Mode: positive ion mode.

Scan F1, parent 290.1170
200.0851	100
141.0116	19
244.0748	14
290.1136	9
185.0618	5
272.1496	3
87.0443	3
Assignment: Precursor loses C2H6O to 244.0748. Formula candidates: C11H20N3O4S+ (89% of fragment height). If right, neutral C11H19N3O4S, [M+H]+. If C11H20N3O4S+: assigned ions: 244.0748 C9H14N3O3S+, 200.0851 C8H14N3OS+, 141.0116 C5H5N2OS+. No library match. It comes off at 27 s.

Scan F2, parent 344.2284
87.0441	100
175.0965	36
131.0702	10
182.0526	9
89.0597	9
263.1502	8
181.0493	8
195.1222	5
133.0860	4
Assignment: [M+NH4]+ of C14H30O8; best candidate, uncertain: heptaethylene glycol, OCCOCCOCCOCCOCCOCCOCCO. Estimated probability 0.66. It comes off at 69 s.
Peak formulas, by exact mass: 87.0441 C4H7O2+; 89.0597 C4H9O2+; 131.0702 C6H11O3+; 133.0860 C6H13O3+; 175.0965 C8H15O4+ (C6H19NO4 lost); 195.1222 C8H19O5+ (C6H15NO3 lost)
Structure candidates for C14H30O8 [M+NH4]+, most likely first: heptaethylene glycol, OCCOCCOCCOCCOCCOCCOCCO (66%); not listed (34%)

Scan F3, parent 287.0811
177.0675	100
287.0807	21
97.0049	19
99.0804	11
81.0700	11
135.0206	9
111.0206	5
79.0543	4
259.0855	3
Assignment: [M+H]+ of C9H20O6P2, probably CCC1(COP(C)(=O)OC)COP(C)(=O)OC1. Estimated probability 0.78. It comes off at 127 s.
Peak formulas, by exact mass: 79.0543 C6H7+; 81.0700 C6H9+; 97.0049 CH6O3P+ (C8H15O3P lost); 99.0804 C6H11O+ (C3H10O5P2 lost); 111.0206 C2H8O3P+ (C7H13O3P lost); 135.0206 C4H8O3P+ (C5H13O3P lost); 177.0675 C7H14O3P+ (*CC1(CC)COP(C)(=O)OC1); 287.0807 C9H21O6P2+ precursor
Structure candidates for C9H20O6P2 [M+H]+, most likely first: CCC1(COP(C)(=O)OC)COP(C)(=O)OC1 (78%); not listed (22%)

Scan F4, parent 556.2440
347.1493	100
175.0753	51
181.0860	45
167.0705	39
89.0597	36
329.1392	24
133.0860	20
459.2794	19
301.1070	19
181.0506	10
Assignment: Fragments with one fitting formula: 167.0705 C9H11O3+, 133.0860 C6H13O3+, 89.0597 C4H9O2+. Formula: undetermined. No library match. It comes off at 150 s.

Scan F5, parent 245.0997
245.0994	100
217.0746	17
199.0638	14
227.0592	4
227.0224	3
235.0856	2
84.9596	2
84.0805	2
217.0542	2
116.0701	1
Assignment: Best ion formula, uncertain: C9H18NaO6+. Another ion of the same compound would help confirm this. It comes off at 49 s.

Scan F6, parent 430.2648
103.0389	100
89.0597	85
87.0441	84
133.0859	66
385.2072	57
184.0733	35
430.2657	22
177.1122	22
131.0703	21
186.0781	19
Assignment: Precursor loses C2H7N to 385.2072. Formula candidates: C18H40NO10+ (92% of fragment height). If C18H40NO10+: assigned ions: 385.2072 C16H33O10+, 177.1122 C8H17O4+, 133.0859 C6H13O3+, 131.0703 C6H11O3+, 103.0389 C4H7O3+, 89.0597 C4H9O2+, 87.0441 C4H7O2+. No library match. It comes off at 148 s.

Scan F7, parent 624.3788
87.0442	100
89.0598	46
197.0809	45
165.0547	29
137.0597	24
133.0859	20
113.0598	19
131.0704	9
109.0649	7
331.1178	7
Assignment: Fragments with one fitting formula: 133.0859 C6H13O3+, 131.0704 C6H11O3+, 113.0598 C6H9O2+, 109.0649 C7H9O+, 89.0598 C4H9O2+, 87.0442 C4H7O2+. Formula: undetermined. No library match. It comes off at 169 s.

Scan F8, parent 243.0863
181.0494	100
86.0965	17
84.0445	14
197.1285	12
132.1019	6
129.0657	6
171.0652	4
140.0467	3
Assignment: Fragments with one fitting formula: 84.0445 C4H6NO+. Formula: undetermined. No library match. It comes off at 126 s.

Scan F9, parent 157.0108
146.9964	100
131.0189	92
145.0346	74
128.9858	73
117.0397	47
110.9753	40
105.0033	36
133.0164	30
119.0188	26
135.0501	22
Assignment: Formula: undetermined. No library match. It comes off at 23 s.

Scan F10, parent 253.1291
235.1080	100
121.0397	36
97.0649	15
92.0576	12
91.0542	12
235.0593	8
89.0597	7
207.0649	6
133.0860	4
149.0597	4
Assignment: Ion formula C10H21O7+; adduct and structure open. This scan alone may not settle the call. Much of the strong signal is not assigned to this ion. It comes off at 41 s.

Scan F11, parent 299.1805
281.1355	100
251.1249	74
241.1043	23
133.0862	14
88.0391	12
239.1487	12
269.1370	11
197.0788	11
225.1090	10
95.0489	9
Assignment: Fragments with one fitting formula: 133.0862 C6H13O3+, 95.0489 C6H7O+, 88.0391 C3H6NO2+. Formula: undetermined. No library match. It comes off at 86 s.

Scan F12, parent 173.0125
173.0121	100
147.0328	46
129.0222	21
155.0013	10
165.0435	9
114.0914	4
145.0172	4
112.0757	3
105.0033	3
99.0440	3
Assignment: Probably not a sample metabolite as such: calcium adduct ion, CaC5H9O4+. Estimated probability 0.72. It comes off at 29 s.

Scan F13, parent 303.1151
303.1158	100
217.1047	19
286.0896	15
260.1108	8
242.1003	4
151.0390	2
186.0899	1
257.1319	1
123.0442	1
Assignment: C10H20N2NaO7+; most likely C10H20N2O7 as [M+Na]+. No structure assigned. Class: Carboxylic acids and derivatives. Another ion of the same compound would help confirm this. Estimated probability 0.80. It comes off at 69 s.
Peak formulas, by exact mass: 151.0390 C8H7O3+ (C2H13N2NaO4 lost); 217.1047 C8H18NaO5+ (C2H2N2O2 lost); 242.1003 C9H17NNaO5+ (CH3NO2 lost); 260.1108 C9H19NNaO6+ (HNCO lost); 286.0896 C10H17NNaO7+ (NH3 lost); 303.1158 C10H20N2NaO7+ precursor

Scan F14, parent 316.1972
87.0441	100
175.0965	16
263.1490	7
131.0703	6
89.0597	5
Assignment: Best ion formula, uncertain: C12H30NO8+. Estimated probability 0.66. It comes off at 69 s.
Peak formulas, by exact mass: 87.0441 C4H7O2+; 89.0597 C4H9O2+; 131.0703 C6H11O3+ (C6H19NO5 lost); 263.1490 C12H23O6+ (2 H2O + NH3 lost)

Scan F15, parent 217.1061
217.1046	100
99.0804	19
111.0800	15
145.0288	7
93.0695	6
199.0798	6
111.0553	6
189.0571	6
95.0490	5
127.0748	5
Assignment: Fragments with one fitting formula: 111.0553 C5H7N2O+, 99.0804 C6H11O+, 95.0490 C6H7O+, 93.0695 C7H9+. Formula: undetermined. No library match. It comes off at 47 s.

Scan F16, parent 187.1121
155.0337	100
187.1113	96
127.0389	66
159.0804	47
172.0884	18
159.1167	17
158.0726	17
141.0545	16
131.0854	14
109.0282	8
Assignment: Best ion formula, uncertain: C13H15O+. It comes off at 97 s.

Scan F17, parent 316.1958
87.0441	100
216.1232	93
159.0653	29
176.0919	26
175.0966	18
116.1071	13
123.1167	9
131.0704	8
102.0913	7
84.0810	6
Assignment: Fragments with one fitting formula: 131.0704 C6H11O3+, 123.1167 C9H15+, 116.1071 C6H14NO+, 102.0913 C5H12NO+, 87.0441 C4H7O2+, 84.0810 C5H10N+. Formula: undetermined. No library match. It comes off at 96 s.

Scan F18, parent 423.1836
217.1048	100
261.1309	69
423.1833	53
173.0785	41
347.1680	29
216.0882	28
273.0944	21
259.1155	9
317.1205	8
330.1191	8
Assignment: Best ion formula, uncertain: C16H32NaO11+. Estimated probability 0.64. It comes off at 133 s.
Peak formulas, by exact mass: 173.0785 C6H14NaO4+; 217.1048 C8H18NaO5+; 259.1155 C10H20NaO6+ (C6H12O5 lost); 261.1309 C10H22NaO6+ (C6H10O5 lost); 273.0944 C10H18NaO7+ (C6H14O4 lost); 317.1205 C12H22NaO8+ (C4H10O3 lost); 347.1680 C14H28NaO8+ (C2H4O3 lost); 423.1833 C16H32NaO11+ precursor
Structure candidates for C16H32O11 [M+Na]+, most likely first: OCCOCC1OC(OCCO)C(OCCO)C(OCCO)C1OCCO (28%); OCCOCCOCCOCCOCCOC1OC(CO)C(O)C(O)C1O (in silico) (4%); not listed (68%)

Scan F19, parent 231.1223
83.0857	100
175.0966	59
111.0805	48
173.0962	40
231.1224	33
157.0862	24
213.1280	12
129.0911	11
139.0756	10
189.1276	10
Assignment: Ion formula C11H19O5+; adduct and structure open. This scan alone may not settle the call. Estimated probability 0.90. It comes off at 150 s.
Peak formulas, by exact mass: 83.0857 C6H11+ (C5H8O5 lost); 111.0805 C7H11O+ (C4H8O4 lost); 129.0911 C7H13O2+ (C4H6O3 lost); 139.0756 C8H11O2+ (C3H8O3 lost); 157.0862 C8H13O3+ (C3H6O2 lost); 175.0966 C8H15O4+ (C3H4O lost); 231.1224 C11H19O5+ precursor
Structure candidates for C11H18O5 [M+H]+, most likely first: 8-(oxiran-2-ylmethoxy)-8-oxooctanoic acid, O=C(O)CCCCCCC(=O)OCC1CO1 (20%); not listed (80%)

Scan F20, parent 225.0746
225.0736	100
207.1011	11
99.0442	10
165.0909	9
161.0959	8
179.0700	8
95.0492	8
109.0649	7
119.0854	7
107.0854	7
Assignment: Best ion formula, uncertain: C9H14NaO5+. Estimated probability 0.54. It comes off at 106 s.
Peak formulas, by exact mass: 95.0492 C6H7O+ (C3H7NaO4 lost); 99.0442 C5H7O2+ (C4H7NaO3 lost); 107.0854 C8H11+ (CH3NaO5 lost); 109.0649 C7H9O+ (C2H5NaO4 lost); 225.0736 C9H14NaO5+ precursor

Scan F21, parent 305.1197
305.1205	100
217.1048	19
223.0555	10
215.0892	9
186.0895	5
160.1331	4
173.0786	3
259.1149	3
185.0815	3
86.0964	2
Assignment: Precursor loses CH2O2 to 259.1149, C5H8O4 to 173.0786. Fragments with one fitting formula: 86.0964 C5H12N+. Formula: undetermined. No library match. It comes off at 41 s.

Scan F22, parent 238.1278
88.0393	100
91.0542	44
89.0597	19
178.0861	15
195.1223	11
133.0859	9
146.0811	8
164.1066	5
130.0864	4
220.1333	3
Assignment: [M+H]+ of C9H19NO6, probably 2-[2-[2-(2-hydroxyethoxy)ethoxy]ethoxy]ethyl carbamate, NC(=O)OCCOCCOCCOCCO. Estimated probability 0.72. It comes off at 42 s.
Peak formulas, by exact mass: 88.0393 C3H6NO2+ (C6H14O4 lost); 89.0597 C4H9O2+ (*CCOCCO); 91.0542 C7H7+ (C2H13NO6 lost); 130.0864 C6H12NO2+ (C3H8O4 lost); 133.0859 C6H13O3+ (*CCOCCOCCO); 146.0811 C6H12NO3+ (C3H8O3 lost); 195.1223 C8H19O5+ (HNCO lost)
Structure candidates for C9H19NO6 [M+H]+, most likely first: 2-[2-[2-(2-hydroxyethoxy)ethoxy]ethoxy]ethyl carbamate, NC(=O)OCCOCCOCCOCCO (72%); not listed (28%)

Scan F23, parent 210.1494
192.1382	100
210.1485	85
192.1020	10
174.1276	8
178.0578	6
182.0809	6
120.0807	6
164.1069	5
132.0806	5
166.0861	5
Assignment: C12H20NO2+; most likely C12H19NO2 as [M+H]+. No structure assigned. Estimated probability 0.74. It comes off at 29 s.
Peak formulas, by exact mass: 120.0807 C8H10N+ (C4H10O2 lost); 132.0806 C9H10N+ (C3H10O2 lost); 164.1069 C10H14NO+ (C2H6O lost); 166.0861 C9H12NO2+ (C3H8 lost); 174.1276 C12H16N+ (2 H2O lost); 192.1382 C12H18NO+ (H2O lost); 210.1485 C12H20NO2+ precursor

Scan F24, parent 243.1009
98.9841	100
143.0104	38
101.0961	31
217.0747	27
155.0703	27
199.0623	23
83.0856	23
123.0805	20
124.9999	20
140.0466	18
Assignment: C8H20O6P+; most likely C8H19O6P as [M+H]+. No structure assigned. Estimated probability 0.73. It comes off at 83 s.
Peak formulas, by exact mass: 83.0856 C6H11+ (C2H9O6P lost); 98.9841 H4O4P+ (C8H16O2 lost); 101.0961 C6H13O+ (C2H7O5P lost); 123.0805 C8H11O+ (H9O5P lost); 124.9999 C2H6O4P+ (C6H14O2 lost); 140.0466 C7H8O3+•; 143.0104 C2H8O5P+ (C6H12O lost); 155.0703 C8H11O3+ (H9O3P lost)

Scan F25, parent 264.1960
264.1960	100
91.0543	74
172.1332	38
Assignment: C16H26NO2+; most likely C16H25NO2 as [M+H]+. No structure assigned. Estimated probability 0.87. It comes off at 160 s.
Peak formulas, by exact mass: 91.0543 C7H7+ (C9H19NO2 lost); 172.1332 C9H18NO2+ (C7H8 lost); 264.1960 C16H26NO2+ precursor

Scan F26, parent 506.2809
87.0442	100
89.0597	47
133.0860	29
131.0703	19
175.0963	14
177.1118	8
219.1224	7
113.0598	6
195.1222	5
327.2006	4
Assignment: Fragments with one fitting formula: 133.0860 C6H13O3+, 131.0703 C6H11O3+, 113.0598 C6H9O2+, 89.0597 C4H9O2+, 87.0442 C4H7O2+. Formula candidates: C20H44NO13+ (90% of fragment height). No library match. It comes off at 152 s.

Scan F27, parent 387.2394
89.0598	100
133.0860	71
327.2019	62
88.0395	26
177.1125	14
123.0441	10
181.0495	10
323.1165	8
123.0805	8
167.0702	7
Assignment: Fragments with one fitting formula: 133.0860 C6H13O3+, 123.0805 C8H11O+, 123.0441 C7H7O2+, 89.0598 C4H9O2+, 88.0395 C3H6NO2+. Formula: undetermined. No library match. It comes off at 144 s.

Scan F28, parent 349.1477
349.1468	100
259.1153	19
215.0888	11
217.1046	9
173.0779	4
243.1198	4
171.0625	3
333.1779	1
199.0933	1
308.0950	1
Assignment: C13H26NaO9+; most likely C13H26O9 as [M+Na]+. No structure assigned. This scan alone may not settle the call. Estimated probability 0.83. It comes off at 70 s.
Peak formulas, by exact mass: 171.0625 C6H12NaO4+ (C7H14O5 lost); 173.0779 C6H14NaO4+ (C7H12O5 lost); 199.0933 C8H16NaO4+ (C5H10O5 lost); 215.0888 C8H16NaO5+ (C5H10O4 lost); 217.1046 C8H18NaO5+ (C5H8O4 lost); 243.1198 C10H20NaO5+ (C3H6O4 lost); 259.1153 C10H20NaO6+ (C3H6O3 lost); 349.1468 C13H26NaO9+ precursor
Structure candidates for C13H26O9 [M+Na]+, most likely first: O=C(O)OCCOCCOCCOCCOCCOCCO (13%); not listed (87%)

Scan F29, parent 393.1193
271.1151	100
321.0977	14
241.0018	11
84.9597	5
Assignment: Formula candidates: C14H26NaO9S+ (82% of fragment height). If right, neutral C14H26O9S, [M+Na]+. If C14H26NaO9S+: fragments: 321.0977 C11H22NaO7S+, 271.1151 C11H20NaO6+, 241.0018 C6H9O8S+. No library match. It comes off at 101 s.

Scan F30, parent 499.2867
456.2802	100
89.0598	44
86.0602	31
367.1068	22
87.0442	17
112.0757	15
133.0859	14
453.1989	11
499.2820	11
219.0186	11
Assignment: Precursor loses HNCO to 456.2802. Fragments with one fitting formula: 133.0859 C6H13O3+, 112.0757 C6H10NO+, 89.0598 C4H9O2+, 87.0442 C4H7O2+, 86.0602 C4H8NO+. Formula: undetermined. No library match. It comes off at 153 s.

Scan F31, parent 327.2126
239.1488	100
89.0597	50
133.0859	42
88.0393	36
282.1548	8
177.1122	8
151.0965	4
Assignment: C13H31N2O7+; most likely C13H27NO7 as [M+NH4]+. No structure assigned. Estimated probability 0.81. It comes off at 81 s.
Peak formulas, by exact mass: 88.0393 C3H6NO2+; 89.0597 C4H9O2+; 133.0859 C6H13O3+ (C7H18N2O4 lost); 177.1122 C8H17O4+ (C5H14N2O3 lost); 239.1488 C10H23O6+ (C3H8N2O lost); 282.1548 C11H24NO7+ (C2H7N lost)

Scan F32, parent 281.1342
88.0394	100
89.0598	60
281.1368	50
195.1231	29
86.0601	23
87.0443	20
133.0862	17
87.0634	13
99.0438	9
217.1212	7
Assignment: Formula candidates: C10H21N2O7+ (78% of fragment height). If C10H21N2O7+: fragment formulas: 195.1231 C8H19O5+, 133.0862 C6H13O3+, 99.0438 C5H7O2+, 89.0598 C4H9O2+, 88.0394 C3H6NO2+, 87.0443 C4H7O2+, 86.0601 C4H8NO+. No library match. It comes off at 70 s.

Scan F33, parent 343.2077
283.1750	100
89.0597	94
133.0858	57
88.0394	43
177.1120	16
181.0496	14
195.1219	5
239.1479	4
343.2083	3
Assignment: [M+NH4]+ of C13H27NO8; best candidate, uncertain: NC(=O)OCCOCCOCCOCCOCCOCCO. Class: Carboxylic acids and derivatives. Estimated probability 0.62. It comes off at 128 s.
Peak formulas, by exact mass: 88.0394 C3H6NO2+; 89.0597 C4H9O2+; 133.0858 C6H13O3+; 177.1120 C8H17O4+ (C5H14N2O4 lost); 181.0496 C9H9O4+ (C4H22N2O4 lost); 195.1219 C8H19O5+ (C5H12N2O3 lost); 283.1750 C12H27O7+ (CH4N2O lost); 343.2083 C13H31N2O8+ precursor
Structure candidates for C13H27NO8 [M+NH4]+, most likely first: NC(=O)OCCOCCOCCOCCOCCOCCO (62%); not listed (38%)

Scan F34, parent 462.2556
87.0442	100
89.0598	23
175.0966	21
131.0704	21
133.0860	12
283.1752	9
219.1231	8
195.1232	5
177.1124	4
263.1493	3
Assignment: Fragments with one fitting formula: 133.0860 C6H13O3+, 131.0704 C6H11O3+, 89.0598 C4H9O2+, 87.0442 C4H7O2+. Formula: undetermined. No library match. It comes off at 144 s.

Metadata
Study organism: Homo sapiens
Mass spectrometer: Q Exactive
This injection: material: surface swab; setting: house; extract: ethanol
Study: Homechem LCMS data
